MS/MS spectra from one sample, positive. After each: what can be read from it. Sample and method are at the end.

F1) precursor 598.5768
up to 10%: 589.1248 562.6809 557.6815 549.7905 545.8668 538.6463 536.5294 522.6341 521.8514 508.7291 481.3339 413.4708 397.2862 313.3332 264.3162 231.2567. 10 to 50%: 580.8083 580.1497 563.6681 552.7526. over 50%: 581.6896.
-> Best ion formula, uncertain: C37H76NO4+. Some main peaks are unassigned, so the spectrum may be mixed. It comes off at 64.1 min.

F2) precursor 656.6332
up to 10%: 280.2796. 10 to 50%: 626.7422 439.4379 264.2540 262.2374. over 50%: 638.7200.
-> Composition C44H82NO2+; not identified further. A better scan would help confirm this. Some main peaks are unassigned, so the spectrum may be mixed. It comes off at 64.2 min.

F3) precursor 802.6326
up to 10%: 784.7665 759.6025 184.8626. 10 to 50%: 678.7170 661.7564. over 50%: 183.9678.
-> Best ion formula, uncertain: C45H89NO8P+. A better scan would help confirm this. Some main peaks are unassigned, so the spectrum may be mixed. It comes off at 64.4 min.

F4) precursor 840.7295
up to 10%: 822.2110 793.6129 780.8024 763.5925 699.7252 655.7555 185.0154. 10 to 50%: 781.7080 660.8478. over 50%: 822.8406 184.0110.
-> Best ion formula, uncertain: C50H98NO8+. A better scan would help confirm this. Some main peaks are unassigned, so the spectrum may be mixed. It comes off at 65.3 min.

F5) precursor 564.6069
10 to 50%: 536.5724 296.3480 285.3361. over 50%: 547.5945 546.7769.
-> Composition C38H78NO+; not identified further. A better scan would help confirm this. It comes off at 66.9 min.

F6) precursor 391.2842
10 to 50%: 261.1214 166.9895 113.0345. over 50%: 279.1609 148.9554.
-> Best ion formula, uncertain: C24H39O4+. Some main peaks are unassigned, so the spectrum may be mixed. It comes off at 67.2 min.

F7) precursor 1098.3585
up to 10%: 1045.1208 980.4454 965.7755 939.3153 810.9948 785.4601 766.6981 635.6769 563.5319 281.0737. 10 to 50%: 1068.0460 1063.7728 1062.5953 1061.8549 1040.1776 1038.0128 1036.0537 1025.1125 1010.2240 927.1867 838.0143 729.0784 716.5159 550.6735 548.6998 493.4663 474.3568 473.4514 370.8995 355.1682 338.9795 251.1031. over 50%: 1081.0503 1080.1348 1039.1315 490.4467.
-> Reads as siloxane background ion. A better scan would help confirm this. Estimated probability 0.93. It comes off at 68.1 min.

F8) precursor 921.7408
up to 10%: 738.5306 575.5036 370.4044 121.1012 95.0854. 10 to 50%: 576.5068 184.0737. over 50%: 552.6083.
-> By mass alone: 121.1012 C9H13+, 95.0854 C7H11+. It comes off at 69.5 min.

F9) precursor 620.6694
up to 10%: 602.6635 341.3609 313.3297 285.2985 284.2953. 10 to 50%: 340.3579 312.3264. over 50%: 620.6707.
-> Best ion formula, uncertain: C42H86NO+. Estimated probability 0.67. It comes off at 69.5 min.
Fragment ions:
  284.2953 = C18H38NO+
  312.3264 = C20H42NO+
  340.3579 = C22H46NO+
  620.6707 = C42H86NO+ (precursor)
Structure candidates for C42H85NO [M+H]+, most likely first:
  N-icosyldocosanamide, CCCCCCCCCCCCCCCCCCCCCC(=O)NCCCCCCCCCCCCCCCCCCCC, p=0.30
  N-docosylicosanamide, CCCCCCCCCCCCCCCCCCCCCCNC(=O)CCCCCCCCCCCCCCCCCCC, p=0.12
  N-tetracosyloctadecanamide, CCCCCCCCCCCCCCCCCCCCCCCCNC(=O)CCCCCCCCCCCCCCCCC, p=0.06
  other, p=0.52

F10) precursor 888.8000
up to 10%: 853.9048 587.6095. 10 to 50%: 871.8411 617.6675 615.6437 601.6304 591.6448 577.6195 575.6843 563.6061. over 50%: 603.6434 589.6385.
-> Best ion formula, uncertain: C56H106NO6+. It comes off at 71.1 min.

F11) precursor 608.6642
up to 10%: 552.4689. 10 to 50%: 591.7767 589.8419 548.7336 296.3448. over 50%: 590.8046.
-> Reads as inorganic or metal-containing ion. Estimated probability 0.65. It comes off at 71.2 min.

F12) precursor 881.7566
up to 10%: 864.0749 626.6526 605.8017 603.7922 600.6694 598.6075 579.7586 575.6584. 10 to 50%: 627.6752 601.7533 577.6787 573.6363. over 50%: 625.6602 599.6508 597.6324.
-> Best ion formula, uncertain: C55H102NaO6+. It comes off at 71.6 min.
Fragment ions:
  599.6508 = C43H83+

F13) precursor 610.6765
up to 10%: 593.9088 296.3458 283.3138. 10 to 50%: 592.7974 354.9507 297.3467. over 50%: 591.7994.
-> Reads as inorganic or metal-containing ion. Estimated probability 0.65. It comes off at 74.8 min.

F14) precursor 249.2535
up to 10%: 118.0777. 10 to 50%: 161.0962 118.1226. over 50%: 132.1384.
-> By mass alone: 132.1384 C7H18NO+, 118.1226 C6H16NO+. It comes off at 75.5 min.

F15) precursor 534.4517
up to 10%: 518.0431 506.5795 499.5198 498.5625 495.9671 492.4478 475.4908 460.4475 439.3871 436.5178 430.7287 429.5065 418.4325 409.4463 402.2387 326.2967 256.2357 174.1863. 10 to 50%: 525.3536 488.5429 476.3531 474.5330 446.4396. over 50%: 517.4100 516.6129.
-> Best ion formula, uncertain: C33H60NO4+. It comes off at 76.6 min.

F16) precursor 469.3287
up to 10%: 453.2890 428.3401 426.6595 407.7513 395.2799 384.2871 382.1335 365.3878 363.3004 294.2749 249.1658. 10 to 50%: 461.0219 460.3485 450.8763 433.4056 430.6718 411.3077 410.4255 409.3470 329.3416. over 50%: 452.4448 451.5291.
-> Best ion formula, uncertain: C28H46NaO4+. A better scan would help confirm this. Some main peaks are unassigned, so the spectrum may be mixed. It comes off at 77.3 min.

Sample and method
Source: Homo sapiens
Instrument: LTQ Orbitrap Velos
Run details: method: lipidomics LC-MS/MS, positive mode, HSS T3, LTQ Orbitrap Velos; time: 36 h; material: primary lung fibroblasts; treatment: icMERS-CoV infection
Dataset: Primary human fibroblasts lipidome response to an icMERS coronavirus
